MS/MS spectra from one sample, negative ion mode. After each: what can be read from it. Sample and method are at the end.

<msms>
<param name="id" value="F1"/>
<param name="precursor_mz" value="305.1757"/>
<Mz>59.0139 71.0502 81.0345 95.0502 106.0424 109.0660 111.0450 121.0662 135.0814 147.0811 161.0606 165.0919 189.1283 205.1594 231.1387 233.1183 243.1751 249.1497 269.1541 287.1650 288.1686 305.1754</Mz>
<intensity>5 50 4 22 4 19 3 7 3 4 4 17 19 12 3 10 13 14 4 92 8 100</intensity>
<assignment>"C2H3O2-" "C4H7O-" "C5H5O-" "C6H7O-" "" "C7H9O- (C11H16O3 lost)" "" "C8H9O- (C10H16O3 lost)" "" "C10H11O- (C8H14O3 lost)" "C10H9O2- (C8H16O2 lost)" "C10H13O2- (C8H12O2 lost)" "C13H17O- (C5H8O3 lost)" "" "" "C14H17O3- (C4H8O lost)" "" "C15H21O3- (C3H4O lost)" "" "" "" "C18H25O4- precursor"</assignment>
</msms>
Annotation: C18H25O4-; most likely C18H26O4 as [M-H]-. No structure assigned. CE 27.5.
Ranked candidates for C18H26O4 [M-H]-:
- CCC(O)C=CC1C(=O)C=CC1CC=CCCCCC(=O)O (9%)
- CCC(=O)C=CC1=C(CCCCCCCC(=O)O)C(=O)CC1 (in silico) (5%)
- not listed (86%)

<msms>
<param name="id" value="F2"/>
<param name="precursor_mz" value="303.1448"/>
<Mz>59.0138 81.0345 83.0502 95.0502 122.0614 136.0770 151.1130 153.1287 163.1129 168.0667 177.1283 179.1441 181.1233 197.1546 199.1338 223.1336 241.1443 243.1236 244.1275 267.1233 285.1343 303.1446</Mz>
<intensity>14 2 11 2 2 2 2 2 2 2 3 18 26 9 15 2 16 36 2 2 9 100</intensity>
<assignment>"C2H3O2-" "C5H5O-" "C5H7O-" "C6H7O-" "" "" "C10H15O- (C4H8O6 lost)" "C10H17O- (C4H6O6 lost)" "C11H15O- (C3H8O6 lost)" "" "C12H17O- (C2H6O6 lost)" "C12H19O- (C2H4O6 lost)" "C11H17O2- (C3H6O5 lost)" "C12H21O2- (C2H2O5 lost)" "C11H19O3- (C3H4O4 lost)" "" "" "" "" "" "" "C14H23O7- precursor"</assignment>
</msms>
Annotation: Ion formula C14H23O7-; adduct and structure open. CE 27.5.

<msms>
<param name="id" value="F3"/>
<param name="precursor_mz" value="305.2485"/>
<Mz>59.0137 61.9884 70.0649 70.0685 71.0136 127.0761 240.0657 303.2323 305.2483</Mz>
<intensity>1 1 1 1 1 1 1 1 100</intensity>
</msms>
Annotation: Ion formula probably C20H33O2-. CE 27.5.

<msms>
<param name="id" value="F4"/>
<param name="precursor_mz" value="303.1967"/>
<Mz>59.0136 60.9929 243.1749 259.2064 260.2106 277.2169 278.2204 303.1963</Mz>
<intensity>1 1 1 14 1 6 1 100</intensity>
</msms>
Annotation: Ion formula C19H27O3-; adduct and structure open. CE 27.5.

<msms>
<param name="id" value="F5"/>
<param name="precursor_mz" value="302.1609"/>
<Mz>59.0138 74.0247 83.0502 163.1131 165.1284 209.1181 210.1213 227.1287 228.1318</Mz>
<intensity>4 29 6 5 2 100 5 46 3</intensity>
<assignment>"C2H3O2-" "C2H4NO2-" "C5H7O-" "C11H15O- (C3H9NO5 lost)" "" "C12H17O3- (C2H7NO3 lost)" "" "C12H19O4- (C2H5NO2 lost)" ""</assignment>
</msms>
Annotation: Ion formula probably C14H24NO6-. CE 27.5.

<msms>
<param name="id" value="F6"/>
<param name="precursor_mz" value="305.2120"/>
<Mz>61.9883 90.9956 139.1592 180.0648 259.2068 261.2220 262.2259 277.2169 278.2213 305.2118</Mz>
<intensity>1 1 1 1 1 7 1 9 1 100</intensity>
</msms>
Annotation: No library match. No confident formula. Losses from the precursor: CO to 277.2169, CO2 to 261.2220, CH2O2 to 259.2068. CE 27.5.

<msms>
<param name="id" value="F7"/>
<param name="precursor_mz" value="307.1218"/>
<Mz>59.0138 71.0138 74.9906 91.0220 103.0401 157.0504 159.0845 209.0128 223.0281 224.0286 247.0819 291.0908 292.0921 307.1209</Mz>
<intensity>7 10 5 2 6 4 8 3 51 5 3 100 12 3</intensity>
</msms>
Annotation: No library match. Ranked ion formulas (unconfirmed): C16H20ClN2O2- (49% of fragment height). Fragments with one fitting formula: 103.0401 C4H7O3-, 71.0138 C3H3O2-, 59.0138 C2H3O2-. CE 27.5.

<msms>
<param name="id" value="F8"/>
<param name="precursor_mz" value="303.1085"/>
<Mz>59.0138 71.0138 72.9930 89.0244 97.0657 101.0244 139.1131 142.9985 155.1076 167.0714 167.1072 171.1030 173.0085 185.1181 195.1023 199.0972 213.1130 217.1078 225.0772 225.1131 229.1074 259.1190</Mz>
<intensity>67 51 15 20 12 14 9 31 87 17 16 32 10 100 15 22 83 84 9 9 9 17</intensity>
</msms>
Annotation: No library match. No confident formula. Losses from the precursor: CO2 to 259.1190, C3H2O3 to 217.1078. Fragments with one fitting formula: 171.1030 C9H15O3-, 139.1131 C9H15O-, 101.0244 C4H5O3-, 97.0657 C6H9O-, 89.0244 C3H5O3-, 72.9930 C2HO3-, 71.0138 C3H3O2-, 59.0138 C2H3O2-. Commonly read as 89.0244 (lactate), though other structures fit. CE 27.5.

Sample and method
Study organism: Canna indica
Instrument: Q Exactive
Dataset: Reference metabolome of Canna indica, several tissues, redundant spectra removed
